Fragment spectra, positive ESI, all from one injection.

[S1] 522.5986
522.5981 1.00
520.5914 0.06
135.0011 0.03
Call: Tentative composition C36H76N+. Observed at 714 s.

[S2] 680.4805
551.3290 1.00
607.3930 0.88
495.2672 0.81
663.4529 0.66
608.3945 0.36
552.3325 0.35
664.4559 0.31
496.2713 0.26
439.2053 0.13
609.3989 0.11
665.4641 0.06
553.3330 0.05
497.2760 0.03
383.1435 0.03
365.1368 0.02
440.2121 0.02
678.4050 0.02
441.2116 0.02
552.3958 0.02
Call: [M+NH4]+ of C42H63O4P, probably Tris(2,4-di-tert-butylphenyl)phosphate, CC(C)(C)c1ccc(OP(=O)(Oc2ccc(C(C)(C)C)cc2C(C)(C)C)Oc2ccc(C(C)(C)C)cc2C(C)(C)C)c(C(C)(C)C)c1. Observed at 709 s.
Fragment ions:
- 495.2672 C30H40O4P+ loss of C12H27N
- 551.3290 C34H48O4P+ loss of C8H19N
- 607.3930 C38H56O4P+ loss of C4H11N
- 663.4529 C42H64O4P+ loss of NH3
Chance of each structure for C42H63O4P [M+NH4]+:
- 0.80 Tris(2,4-di-tert-butylphenyl)phosphate, CC(C)(C)c1ccc(OP(=O)(Oc2ccc(C(C)(C)C)cc2C(C)(C)C)Oc2ccc(C(C)(C)C)cc2C(C)(C)C)c(C(C)(C)C)c1
- 0.20 something else

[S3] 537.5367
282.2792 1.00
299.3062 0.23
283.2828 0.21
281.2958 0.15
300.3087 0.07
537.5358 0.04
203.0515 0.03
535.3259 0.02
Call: [M+H]+ of C34H68N2O2; a weak lead is N-[2-(hexadecanoylamino)ethyl]hexadecanamide, CCCCCCCCCCCCCCCC(=O)NCCNC(=O)CCCCCCCCCCCCCCC or something close to it. Observed at 718 s.
Fragment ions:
- 281.2958 C18H37N2+
- 282.2792 C18H36NO+
- 299.3062 C18H39N2O+
- 537.5358 C34H69N2O2+ precursor
Chance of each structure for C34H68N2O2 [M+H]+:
- 0.68 N-[2-(hexadecanoylamino)ethyl]hexadecanamide, CCCCCCCCCCCCCCCC(=O)NCCNC(=O)CCCCCCCCCCCCCCC
- 0.32 something else

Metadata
Source given for the study: food metagenome
Acquired on: maXis
Material: new york strip
Title: GFOP - subsets - Qemistree
Accession: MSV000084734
